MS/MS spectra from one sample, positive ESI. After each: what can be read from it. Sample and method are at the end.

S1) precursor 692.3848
M (5–20 %) | 83.050 [C5H7O+],93.071 [C7H9+]
S (20–50 %) | 67.055 [C5H7+],79.055 [C6H7+],81.071 [C6H9+],83.086 [C6H11+],85.029 [C4H5O2+],91.055 [C7H7+],95.050 [C6H7O+],105.070 [C8H9+],119.086 [C9H11+],267.159 [C15H23O4+],477.284
VS (> 50 %) | 81.034 [C5H5O+],193.122 [C12H17O2+],211.133 [C12H19O3+],285.170 [C15H25O5+],495.295 [C27H43O8+ (C6H15NO6 lost)]
Annotation: A weak lead: MGDG 24:4;O4, C33H54O14, [M+NH4]+. Estimated probability 0.56. Energy setting: 27.5.

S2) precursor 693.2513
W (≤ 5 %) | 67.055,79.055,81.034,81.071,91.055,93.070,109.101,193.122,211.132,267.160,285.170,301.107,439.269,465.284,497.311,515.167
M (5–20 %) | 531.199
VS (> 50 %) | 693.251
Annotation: Precursor loses C6H10O5 to 531.199. By mass alone: 109.101 C8H13+, 93.070 C7H9+, 91.055 C7H7+, 81.034 C5H5O+. Often a marker: 91.055 (benzyl or tropylium); isomers are possible. No formula scored well. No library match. Energy setting: 27.5.

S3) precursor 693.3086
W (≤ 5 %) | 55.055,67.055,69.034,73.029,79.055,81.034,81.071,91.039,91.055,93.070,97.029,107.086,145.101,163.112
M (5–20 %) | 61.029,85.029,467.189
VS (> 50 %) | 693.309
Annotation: By mass alone: 163.112 C11H15O+, 145.101 C11H13+, 107.086 C8H11+, 97.029 C5H5O2+, 93.070 C7H9+, 91.055 C7H7+, 91.039 C3H7O3+, 85.029 C4H5O2+, 79.055 C6H7+. Often a marker: 91.055 (benzyl or tropylium); isomers are possible. No formula scored well. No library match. Energy setting: 27.5.

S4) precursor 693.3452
W (≤ 5 %) | 61.029 [C2H5O2+],67.055 [C5H7+],69.034 [C4H5O+],73.029 [C3H5O2+],79.055 [C6H7+],81.034 [C5H5O+],81.071 [C6H9+],85.029 [C4H5O2+],93.070 [C7H9+],97.029 [C5H5O2+],105.070 [C8H9+],119.086 [C9H11+],147.117 [C11H15+],243.084 [C9H16NaO6+],469.205 [C21H34NaO10+]
M (5–20 %) | 91.055 [C7H7+],465.210 [C22H34NaO9+]
VS (> 50 %) | 693.345 [precursor]
Annotation: Likely formula C34H54O13 ([M+Na]+, ion C34H54NaO13+). Estimated probability 0.81. Energy setting: 27.5.

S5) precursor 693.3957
M (5–20 %) | 79.055 [C6H7+],85.029 [C4H5O2+],93.070 [C7H9+],95.050 [C6H7O+],97.102 [C7H13+],105.070 [C8H9+],193.122 [C12H17O2+],211.133 [C12H19O3+],522.385,557.287
S (20–50 %) | 55.055 [C4H7+],67.055 [C5H7+],69.071 [C5H9+],81.034 [C5H5O+],81.071 [C6H9+],83.086 [C6H11+],91.055 [C7H7+]
VS (> 50 %) | 521.383 [C31H53O6+ (C3H9O6P lost)]
Annotation: Tentative composition C34H62O12P+. Energy setting: 27.5.

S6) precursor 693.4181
W (≤ 5 %) | 61.029 [C2H5O2+],69.034 [C4H5O+],73.029 [C3H5O2+],79.055 [C6H7+],85.029 [C4H5O2+],91.040 [C3H7O3+],95.086 [C7H11+],97.029 [C5H5O2+],101.024 [C4H5O3+],105.034 [C7H5O+],173.118 [C9H17O3+],243.085,521.308 [C27H46NaO8+ (C9H16O3 lost)]
M (5–20 %) | 67.055 [C5H7+],81.071 [C6H9+],109.102 [C8H13+],413.178 [C18H30NaO9+]
VS (> 50 %) | 693.418 [precursor]
Annotation: Likely formula C36H62O11 ([M+Na]+, ion C36H62NaO11+). Estimated probability 0.78. Energy setting: 27.5.

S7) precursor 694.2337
W (≤ 5 %) | 148.047,467.134
M (5–20 %) | 91.055 [C7H7+]
S (20–50 %) | 119.049 [C8H7O+]
VS (> 50 %) | 147.044 [C9H7O2+]
Annotation: Likely formula C32H36O16 ([M+NH4]+, ion C32H40NO16+). Estimated probability 0.78. Energy setting: 27.5.

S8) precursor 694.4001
S (20–50 %) | 71.050 [C4H7O+],79.055 [C6H7+],81.034 [C5H5O+],81.071 [C6H9+],91.055 [C7H7+],93.070 [C7H9+],95.050 [C6H7O+],119.086 [C9H11+],193.122 [C12H17O2+],211.133 [C12H19O3+],287.185 [C15H27O5+],421.258,447.274,497.311 [C27H45O8+ (C6H15NO6 lost)]
VS (> 50 %) | 67.055 [C5H7+],109.102 [C8H13+],439.269 [C24H39O7+],465.284
Annotation: A weak lead: MGDG 24:3;O4, C33H56O14, [M+NH4]+. Estimated probability 0.56. Energy setting: 27.5.

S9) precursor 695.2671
W (≤ 5 %) | 81.071 [C6H9+],137.060 [C8H9O2+],381.132 [C20H22NaO6+],457.201 [C29H29O5+],475.209 [C27H32NaO6+],491.202,501.187,517.218,520.203,535.225,579.219,580.222,635.248 [C33H40NaO11+ (C2H4O2 lost)]
M (5–20 %) | 519.199 [C28H32NaO8+ (C7H12O5 lost)]
VS (> 50 %) | 695.267 [precursor]
Annotation: Tentative composition C35H44NaO13+. Estimated probability 0.86. Energy setting: 27.5.
Ranked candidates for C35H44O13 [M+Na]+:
- C=C1C(C2(C)C=CC(=O)OC3(C)COC(=O)CC32)C(C(=O)O)C(OC(=O)C(O)C(C)CC)C2(C)C(c3ccoc3)CC(OC(C)=O)C12O (26%)
- Taxayunnansin A, CC(=O)OC1CC2OCC2(OC(C)=O)C2C(OC(C)=O)C3(C(C)(C)O)CC(O)C(C)=C3C(OC(=O)c3ccccc3)C(OC(C)=O)C12C (8%)
- CC(=O)OC1CC2(O)C(OC(=O)c3ccccc3)C3C4(OC(C)=O)COC4CC(OC(C)=O)C3(C)C(O)C(OC(C)=O)C(=C1C)C2(C)C (7%)
- C=C1C(C2(C)C=CC(=O)OC(C)(C)C2CC(=O)OC)C(OC(C)=O)C(OC(=O)C(O)C(C)CC(=O)O)C2(C)C(c3ccoc3)CC3OC132 (in silico) (5%)
- CC=C(CO)C(=O)OC1CC2C(C)(C)OC3CC(=O)OC32CC2CC(OC(C)=O)C34OC(C5OC(=O)C6(C)OC56)C(C)C3CC3OC34C21 (in silico) (3%)
- something else (51%)

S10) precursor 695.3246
W (≤ 5 %) | 57.034 [C3H5O+],61.029 [C2H5O2+],69.034 [C4H5O+],69.070 [C5H9+],73.029 [C3H5O2+],79.055 [C6H7+],81.071 [C6H9+],91.040 [C3H7O3+],91.055 [C7H7+],93.070 [C7H9+],97.029 [C5H5O2+],243.084 [C9H16NaO6+]
M (5–20 %) | 67.055 [C5H7+],81.034 [C5H5O+],85.029 [C4H5O2+],467.189 [C21H32NaO10+],469.205 [C21H34NaO10+]
VS (> 50 %) | 695.324 [precursor]
Annotation: Tentative composition C33H52NaO14+. Estimated probability 0.56. Energy setting: 27.5.

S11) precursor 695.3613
W (≤ 5 %) | 69.102,231.100 [C12H16NaO3+],263.125 [C13H20NaO4+],305.211 [C19H29O3+],349.198 [C18H30NaO5+],471.309 [C27H44NaO5+],497.286,533.304,633.360 [C33H54NaO10+ (CH2O3 lost)]
M (5–20 %) | 470.300 [C27H43NaO5+•],486.295 [C27H43NaO6+•],487.302,514.290 [C28H43NaO7+•],515.297 [C28H44NaO7+ (C6H12O6 lost)],649.356 [C33H54NaO11+ (CH2O2 lost)],678.354
S (20–50 %) | 677.351 [C34H54NaO12+ (H2O lost)]
VS (> 50 %) | 695.365 [precursor]
Annotation: Likely formula C34H56O13 ([M+Na]+, ion C34H56NaO13+). Estimated probability 0.77. Energy setting: 27.5.

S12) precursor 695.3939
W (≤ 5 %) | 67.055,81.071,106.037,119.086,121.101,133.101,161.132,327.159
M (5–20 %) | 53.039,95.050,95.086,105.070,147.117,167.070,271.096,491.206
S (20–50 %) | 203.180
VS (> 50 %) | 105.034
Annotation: Tentative formulas, best first: C44H55O7+ (score 0.53, explains 87%). The first would be C44H54O7 as [M+H]+. Assuming C44H55O7+: peaks explained: 491.206 C29H31O7+, 327.159 C20H23O4+, 271.096 C16H15O4+, 203.180 C15H23+, 167.070 C9H11O3+, 161.132 C12H17+, 147.117 C11H15+, 133.101 C10H13+, 105.070 C8H9+, 105.034 C7H5O+, 95.086 C7H11+, 95.050 C6H7O+, 53.039 C4H5+. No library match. Energy setting: 27.5.

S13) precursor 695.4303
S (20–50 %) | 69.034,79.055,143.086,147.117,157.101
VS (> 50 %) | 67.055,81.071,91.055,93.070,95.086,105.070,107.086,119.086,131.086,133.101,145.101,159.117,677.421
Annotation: Precursor loses H2O to 677.421. Tentative formulas, best first: C45H59O6+ (score 0.79, explains 86%). The first would be C45H58O6 as [M+H]+. Assuming C45H59O6+: fragment formulas: 677.421 C45H57O5+, 159.117 C12H15+, 157.101 C12H13+, 147.117 C11H15+, 145.101 C11H13+, 143.086 C11H11+, 133.101 C10H13+, 131.086 C10H11+, 119.086 C9H11+, 107.086 C8H11+, 105.070 C8H9+, 95.086 C7H11+, 93.070 C7H9+, 91.055 C7H7+, 81.071 C6H9+, 79.055 C6H7+, 69.034 C4H5O+, 67.055 C5H7+. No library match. Energy setting: 27.5.

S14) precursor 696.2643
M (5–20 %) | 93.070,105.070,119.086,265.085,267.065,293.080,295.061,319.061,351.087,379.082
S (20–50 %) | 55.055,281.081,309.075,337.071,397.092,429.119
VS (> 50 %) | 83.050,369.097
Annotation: By mass alone: 119.086 C9H11+, 105.070 C8H9+, 93.070 C7H9+. No formula scored well. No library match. Energy setting: 27.5.

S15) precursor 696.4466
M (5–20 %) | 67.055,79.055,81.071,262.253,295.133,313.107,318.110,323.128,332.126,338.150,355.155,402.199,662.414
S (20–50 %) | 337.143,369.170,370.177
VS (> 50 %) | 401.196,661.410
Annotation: Precursor loses H2O + NH3 to 661.410. By mass alone: 79.055 C6H7+. Tentative formulas, best first: C41H62NO8+ (score 0.49, explains 80%). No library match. Energy setting: 27.5.

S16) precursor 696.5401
M (5–20 %) | 55.055 [C4H7+],67.055 [C5H7+],69.071 [C5H9+],79.055 [C6H7+],81.071 [C6H9+],91.055 [C7H7+],93.070 [C7H9+],94.066 [C6H8N+],95.074,95.086 [C7H11+],250.253 [C17H32N+],263.257,272.258 [C16H34NO2+],280.263 [C18H34NO+],518.492 [C34H64NO2+ (C6H10O6 lost)],534.488 [C34H64NO3+ (C6H10O5 lost)]
S (20–50 %) | 516.477 [C34H62NO2+ (C6H12O6 lost)]
VS (> 50 %) | 262.253 [C18H32N+]
Annotation: A weak lead: HexCer 34:3;O2, C40H73NO8, [M+H]+. Estimated probability 0.55. Energy setting: 27.5.

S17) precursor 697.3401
W (≤ 5 %) | 61.029 [C2H5O2+],69.034 [C4H5O+],73.029 [C3H5O2+],79.055 [C6H7+],81.071 [C6H9+],91.040 [C3H7O3+],91.055 [C7H7+],95.050 [C6H7O+],97.029 [C5H5O2+],105.070 [C8H9+],193.122 [C12H17O2+],211.133 [C12H19O3+],243.084 [C9H16NaO6+],251.125 [C12H20NaO4+]
M (5–20 %) | 81.034 [C5H5O+],85.029 [C4H5O2+],469.204 [C21H34NaO10+]
VS (> 50 %) | 697.340 [precursor]
Annotation: A weak lead: MGDG 24:4;O4, C33H54O14, [M+Na]+. Estimated probability 0.52. Energy setting: 27.5.

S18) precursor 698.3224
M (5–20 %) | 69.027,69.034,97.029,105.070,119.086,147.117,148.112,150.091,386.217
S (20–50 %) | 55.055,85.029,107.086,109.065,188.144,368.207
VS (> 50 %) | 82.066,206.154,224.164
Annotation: Tentative formulas, best first: C30H52NO17+ (score 0.84, explains 88%). Assuming C30H52NO17+: assigned ions: 386.217 C19H32NO7+, 368.207 C19H30NO6+, 224.164 C13H22NO2+, 206.154 C13H20NO+, 188.144 C13H18N+, 150.091 C9H12NO+, 147.117 C11H15+, 119.086 C9H11+, 109.065 C7H9O+, 107.086 C8H11+, 105.070 C8H9+, 97.029 C5H5O2+, 85.029 C4H5O2+, 69.034 C4H5O+, 55.055 C4H7+. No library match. Energy setting: 27.5.

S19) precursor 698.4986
S (20–50 %) | 67.055 [C5H7+],69.029,107.086 [C8H11+],109.102 [C8H13+],119.086 [C9H11+],121.101 [C9H13+],133.101 [C10H13+],145.101 [C11H13+],159.117 [C12H15+],171.117 [C13H15+],173.133 [C13H17+],467.314,527.334
VS (> 50 %) | 81.070 [C6H9+],95.086 [C7H11+],421.310 [C29H41O2+],423.325 [C29H43O2+],449.306 [C30H41O3+]
Annotation: Tentative composition C42H68NO7+. Estimated probability 0.58. Energy setting: 27.5.

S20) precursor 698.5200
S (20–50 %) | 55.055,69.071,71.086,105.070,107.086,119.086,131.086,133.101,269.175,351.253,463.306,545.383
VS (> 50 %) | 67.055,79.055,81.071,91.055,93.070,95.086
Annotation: By mass alone: 133.101 C10H13+, 131.086 C10H11+, 119.086 C9H11+, 107.086 C8H11+, 105.070 C8H9+, 95.086 C7H11+, 93.070 C7H9+, 91.055 C7H7+. Often a marker: 91.055 (benzyl or tropylium); isomers are possible. No formula scored well. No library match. Energy setting: 27.5.

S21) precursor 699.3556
W (≤ 5 %) | 61.029 [C2H5O2+],67.055 [C5H7+],69.034 [C4H5O+],73.029 [C3H5O2+],79.055 [C6H7+],81.034 [C5H5O+],81.071 [C6H9+],85.029 [C4H5O2+],91.055 [C7H7+],93.070 [C7H9+],97.029 [C5H5O2+],107.086 [C8H11+],135.117 [C10H15+],243.084 [C9H16NaO6+],283.152 [C13H24NaO5+]
M (5–20 %) | 439.194 [C20H32NaO9+],501.230 [C22H38NaO11+ (C11H18O3 lost)]
VS (> 50 %) | 699.355 [precursor]
Annotation: Tentative composition C33H56NaO14+. Estimated probability 0.77. Energy setting: 27.5.

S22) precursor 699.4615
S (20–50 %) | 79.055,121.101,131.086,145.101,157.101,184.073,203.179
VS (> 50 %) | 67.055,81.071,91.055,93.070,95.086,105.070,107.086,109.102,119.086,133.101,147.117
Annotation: By mass alone: 157.101 C12H13+, 147.117 C11H15+, 145.101 C11H13+, 133.101 C10H13+, 131.086 C10H11+, 121.101 C9H13+, 119.086 C9H11+, 109.102 C8H13+, 107.086 C8H11+, 105.070 C8H9+, 95.086 C7H11+, 93.070 C7H9+, 91.055 C7H7+. Often a marker: 91.055 (benzyl or tropylium); isomers are possible. Tentative formulas, best first: C45H63O6+ (score 0.48, explains 81%). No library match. Energy setting: 27.5.

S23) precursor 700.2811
W (≤ 5 %) | 79.055,103.055,105.070 [C8H9+],121.065,136.048,173.060,324.130
M (5–20 %) | 85.029 [C4H5O2+],131.049 [C9H7O+],149.060 [C9H9O2+],187.075 [C12H11O2+],201.091 [C13H13O2+],293.117 [C19H17O3+],341.138 [C20H21O5+]
S (20–50 %) | 133.065 [C9H9O+],161.060 [C10H9O2+]
VS (> 50 %) | 135.044 [C8H7O2+],323.128 [C20H19O4+]
Annotation: [M+NH4]+ of C32H42O16; a weak lead is OCC1OC(OCC(Cc2ccc3c(c2)OCO3)C(COC2OC(CO)C(O)C(O)C2O)Cc2ccc3c(c2)OCO3)C(O)C(O)C1O or something close to it. Estimated probability 0.63. Energy setting: 27.5.
Ranked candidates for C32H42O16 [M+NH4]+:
- OCC1OC(OCC(Cc2ccc3c(c2)OCO3)C(COC2OC(CO)C(O)C(O)C2O)Cc2ccc3c(c2)OCO3)C(O)C(O)C1O (63%)
- OCC(Cc1ccc2c(c1)OCO2)C(COC1OC(COC2OC(CO)C(O)C(O)C2O)C(O)C(O)C1O)Cc1ccc2c(c1)OCO2 (in silico) (4%)
- something else (33%)

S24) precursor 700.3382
M (5–20 %) | 91.055 [C7H7+],97.029 [C5H5O2+],107.086 [C8H11+],121.102 [C9H13+],143.086 [C11H11+],158.109 [C12H14+•],209.154 [C13H21O2+]
S (20–50 %) | 69.034 [C4H5O+],105.070 [C8H9+],119.086 [C9H11+],131.086 [C10H11+],133.101 [C10H13+],145.049 [C6H9O4+],145.101 [C11H13+],175.148 [C13H19+]
VS (> 50 %) | 85.029 [C4H5O2+],173.133 [C13H17+],191.143 [C13H19O+]
Annotation: Tentative composition C30H54NO17+. Estimated probability 0.58. Energy setting: 27.5.

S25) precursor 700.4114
M (5–20 %) | 79.055 [C6H7+],105.070 [C8H9+],119.086 [C9H11+],135.117 [C10H15+],147.117 [C11H15+]
S (20–50 %) | 67.055 [C5H7+],69.071 [C5H9+],93.070 [C7H9+],107.086 [C8H11+],109.102 [C8H13+],121.101 [C9H13+],123.117 [C9H15+],293.247 [C19H33O2+],323.258 [C20H35O3+]
VS (> 50 %) | 81.071 [C6H9+],95.086 [C7H11+],149.133 [C11H17+],305.247 [C20H33O2+]
Annotation: Likely formula C32H58O15 ([M+NH4]+, ion C32H62NO15+). Class: Prenol lipids. Estimated probability 0.88. Energy setting: 27.5.

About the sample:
Study organism: Schisandra chinensis
MS platform: Q Exactive
Title: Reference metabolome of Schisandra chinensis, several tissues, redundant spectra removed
